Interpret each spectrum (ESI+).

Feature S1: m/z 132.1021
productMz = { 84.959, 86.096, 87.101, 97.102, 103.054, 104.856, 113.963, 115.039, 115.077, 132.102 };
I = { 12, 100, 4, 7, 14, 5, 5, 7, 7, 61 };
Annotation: [M+H]+ of C6H13NO2; a weak lead is Leucine, CC(C)CC(N)C(=O)O or something close to it. Likely class: Carboxylic acids and derivatives. Retention 52 s.
Chance of each structure for C6H13NO2 [M+H]+: Leucine, CC(C)CC(N)C(=O)O, p=0.59; Isoleucine, CCC(C)C(N)C(=O)O, p=0.05; other, p=0.36
Assigned peaks: m/z 86.096 C5H12N+ (loss of CH2O2); m/z 132.102 precursor

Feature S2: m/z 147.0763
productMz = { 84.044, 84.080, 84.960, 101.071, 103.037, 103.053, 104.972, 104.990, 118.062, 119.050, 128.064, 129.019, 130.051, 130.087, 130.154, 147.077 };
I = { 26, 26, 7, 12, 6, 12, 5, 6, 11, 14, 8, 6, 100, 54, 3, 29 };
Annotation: Ion formula C5H11N2O3+; adduct and structure open. A better scan would help confirm this. Retention 30 s.

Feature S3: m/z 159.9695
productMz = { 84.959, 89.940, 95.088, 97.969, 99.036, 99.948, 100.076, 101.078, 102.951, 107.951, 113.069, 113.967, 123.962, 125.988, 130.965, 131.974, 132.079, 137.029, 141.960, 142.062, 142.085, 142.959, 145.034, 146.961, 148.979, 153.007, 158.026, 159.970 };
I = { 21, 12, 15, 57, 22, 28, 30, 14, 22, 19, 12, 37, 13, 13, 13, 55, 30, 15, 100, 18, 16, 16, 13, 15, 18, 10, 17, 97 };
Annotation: Best ion formula, uncertain: C4H2NO4S+. A better scan would help confirm this. Retention 48 s.

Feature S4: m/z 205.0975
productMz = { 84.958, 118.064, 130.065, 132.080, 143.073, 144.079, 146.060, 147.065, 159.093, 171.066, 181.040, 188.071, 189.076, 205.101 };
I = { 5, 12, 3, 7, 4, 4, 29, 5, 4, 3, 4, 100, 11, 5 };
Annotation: [M+H]+ of C11H12N2O2, probably Tryptophan, NC(Cc1c[nH]c2ccccc12)C(=O)O. Likely class: Indoles and derivatives. Retention 44 s.
Chance of each structure for C11H12N2O2 [M+H]+: Tryptophan, NC(Cc1c[nH]c2ccccc12)C(=O)O, p=0.82; other, p=0.18
Assigned peaks: m/z 118.064 C8H8N+ (loss of C3H5NO2); m/z 132.080 C9H10N+ (loss of C2H3NO2); m/z 146.060 C9H8NO+ (loss of C2H5NO); m/z 188.071 C11H10NO2+ (loss of NH3)

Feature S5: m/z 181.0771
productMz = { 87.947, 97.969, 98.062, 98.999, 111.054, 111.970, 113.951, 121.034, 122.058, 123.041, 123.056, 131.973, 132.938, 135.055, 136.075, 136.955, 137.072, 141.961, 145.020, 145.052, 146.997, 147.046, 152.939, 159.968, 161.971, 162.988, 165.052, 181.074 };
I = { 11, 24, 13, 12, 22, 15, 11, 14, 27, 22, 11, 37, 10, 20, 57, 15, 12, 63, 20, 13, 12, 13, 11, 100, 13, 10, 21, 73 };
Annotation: Not annotated. Retention 50 s.

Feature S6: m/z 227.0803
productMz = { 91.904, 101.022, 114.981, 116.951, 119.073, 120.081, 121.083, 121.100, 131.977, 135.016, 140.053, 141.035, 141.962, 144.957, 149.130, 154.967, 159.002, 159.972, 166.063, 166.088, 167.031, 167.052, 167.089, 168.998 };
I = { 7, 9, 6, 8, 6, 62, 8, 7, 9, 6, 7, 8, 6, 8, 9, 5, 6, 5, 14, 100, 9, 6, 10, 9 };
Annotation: Fragments with one fitting formula: 120.081 C8H10N+. Retention 72 s.

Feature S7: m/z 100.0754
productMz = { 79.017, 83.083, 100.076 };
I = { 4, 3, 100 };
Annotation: Best ion formula, uncertain: C5H10NO+. A better scan would help confirm this. Retention 47 s.

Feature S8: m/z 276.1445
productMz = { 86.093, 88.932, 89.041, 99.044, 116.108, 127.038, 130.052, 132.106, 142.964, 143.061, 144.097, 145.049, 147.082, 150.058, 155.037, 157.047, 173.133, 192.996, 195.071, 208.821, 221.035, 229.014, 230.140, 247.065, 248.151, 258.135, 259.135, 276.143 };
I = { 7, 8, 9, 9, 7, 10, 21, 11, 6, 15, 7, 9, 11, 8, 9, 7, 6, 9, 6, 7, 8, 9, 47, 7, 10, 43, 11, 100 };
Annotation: Ion formula C12H22NO6+; adduct and structure open. A better scan would help confirm this. Retention 43 s.

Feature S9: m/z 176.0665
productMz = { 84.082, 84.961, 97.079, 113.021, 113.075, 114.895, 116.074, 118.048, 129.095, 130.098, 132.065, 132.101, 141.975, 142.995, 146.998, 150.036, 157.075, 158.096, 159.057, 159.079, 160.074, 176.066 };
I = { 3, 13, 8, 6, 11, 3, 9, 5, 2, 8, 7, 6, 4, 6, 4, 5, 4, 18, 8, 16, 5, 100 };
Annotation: Fragments with one fitting formula: 132.065 C5H10NO3+. Retention 25 s.

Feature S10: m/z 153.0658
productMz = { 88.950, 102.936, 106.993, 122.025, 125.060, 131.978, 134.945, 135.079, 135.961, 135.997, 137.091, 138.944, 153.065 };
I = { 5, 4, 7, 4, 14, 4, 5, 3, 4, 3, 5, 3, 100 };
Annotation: Likely formula C7H8N2O2 ([M+H]+, ion C7H9N2O2+). Retention 56 s.

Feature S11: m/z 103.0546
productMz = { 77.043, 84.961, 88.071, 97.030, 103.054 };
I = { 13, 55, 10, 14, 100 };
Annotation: Best ion formula, uncertain: C8H7+. A better scan would help confirm this. Retention 53 s.

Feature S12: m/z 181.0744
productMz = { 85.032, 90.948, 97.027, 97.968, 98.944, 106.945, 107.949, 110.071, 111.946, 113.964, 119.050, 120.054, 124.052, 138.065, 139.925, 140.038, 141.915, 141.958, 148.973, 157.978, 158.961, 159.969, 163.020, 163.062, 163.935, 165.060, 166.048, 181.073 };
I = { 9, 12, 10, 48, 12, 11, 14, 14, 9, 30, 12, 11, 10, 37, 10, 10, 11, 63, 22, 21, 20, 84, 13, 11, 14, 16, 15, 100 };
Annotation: Reads as inorganic or metal-containing ion. A better scan would help confirm this. Retention 70 s.

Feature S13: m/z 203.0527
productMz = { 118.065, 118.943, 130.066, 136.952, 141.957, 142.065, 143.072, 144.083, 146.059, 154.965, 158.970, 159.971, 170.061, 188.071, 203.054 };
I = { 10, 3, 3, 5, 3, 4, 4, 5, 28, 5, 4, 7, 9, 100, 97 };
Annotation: Reads as calcium adduct ion (CaC6H15N2OS+). Retention 33 s.

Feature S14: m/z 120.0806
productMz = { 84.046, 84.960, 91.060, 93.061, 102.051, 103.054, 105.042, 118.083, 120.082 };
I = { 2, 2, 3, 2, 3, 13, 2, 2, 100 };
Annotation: Ion formula C8H10N+; adduct and structure open. Retention 26 s.

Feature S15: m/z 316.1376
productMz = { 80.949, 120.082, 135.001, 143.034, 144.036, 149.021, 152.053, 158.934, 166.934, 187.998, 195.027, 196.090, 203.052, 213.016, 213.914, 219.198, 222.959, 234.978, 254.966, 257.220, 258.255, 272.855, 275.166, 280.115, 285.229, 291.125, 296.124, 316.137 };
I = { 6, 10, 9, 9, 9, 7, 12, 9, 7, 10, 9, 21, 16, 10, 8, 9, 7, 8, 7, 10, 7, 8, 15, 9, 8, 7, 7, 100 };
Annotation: Best ion formula, uncertain: C12H23NNaO7+. A better scan would help confirm this. Retention 42 s.

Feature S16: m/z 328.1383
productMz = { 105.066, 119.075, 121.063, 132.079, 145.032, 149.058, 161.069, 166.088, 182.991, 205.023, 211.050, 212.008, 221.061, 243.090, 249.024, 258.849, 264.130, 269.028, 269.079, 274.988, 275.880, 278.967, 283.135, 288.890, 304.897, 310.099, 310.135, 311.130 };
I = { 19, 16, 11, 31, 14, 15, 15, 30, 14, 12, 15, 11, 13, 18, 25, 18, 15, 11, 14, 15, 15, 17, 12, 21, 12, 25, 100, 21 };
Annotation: Ion formula C15H22NO7+; adduct and structure open. A better scan would help confirm this. Some main peaks are unassigned, so the spectrum may be mixed. Retention 60 s.

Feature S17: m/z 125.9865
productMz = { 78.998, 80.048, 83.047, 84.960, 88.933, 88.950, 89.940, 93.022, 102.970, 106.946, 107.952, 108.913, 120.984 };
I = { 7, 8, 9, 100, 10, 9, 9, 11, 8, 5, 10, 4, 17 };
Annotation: Reads as inorganic or metal-containing ion. A better scan would help confirm this. Retention 47 s.

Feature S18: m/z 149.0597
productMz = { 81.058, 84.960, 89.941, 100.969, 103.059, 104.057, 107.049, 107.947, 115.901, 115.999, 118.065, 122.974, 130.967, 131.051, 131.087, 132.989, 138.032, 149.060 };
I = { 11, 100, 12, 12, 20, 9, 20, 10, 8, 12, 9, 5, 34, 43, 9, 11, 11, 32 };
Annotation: Likely formula C9H8O2 ([M+H]+, ion C9H9O2+). Some main peaks are unassigned, so the spectrum may be mixed. Retention 69 s.

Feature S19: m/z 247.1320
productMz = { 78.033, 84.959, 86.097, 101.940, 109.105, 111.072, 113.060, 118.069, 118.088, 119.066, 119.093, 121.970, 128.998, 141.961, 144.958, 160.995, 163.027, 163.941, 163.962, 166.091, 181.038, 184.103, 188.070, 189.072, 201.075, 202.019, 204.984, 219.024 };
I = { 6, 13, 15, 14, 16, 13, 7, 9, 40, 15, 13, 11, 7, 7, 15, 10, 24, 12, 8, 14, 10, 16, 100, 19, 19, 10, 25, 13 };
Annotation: Precursor loses C5H7NO3 to 118.088. Fragments with one fitting formula: 86.097 C5H12N+. Retention 57 s.

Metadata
Source: Homo sapiens
Acquired on: maXis 4G
Preparation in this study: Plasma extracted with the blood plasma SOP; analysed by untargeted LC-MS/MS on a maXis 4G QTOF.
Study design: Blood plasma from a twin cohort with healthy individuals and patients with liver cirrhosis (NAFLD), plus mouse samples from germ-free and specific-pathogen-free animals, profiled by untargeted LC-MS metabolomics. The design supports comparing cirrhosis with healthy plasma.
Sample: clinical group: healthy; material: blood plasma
Project: Nobel twin study blood plasma
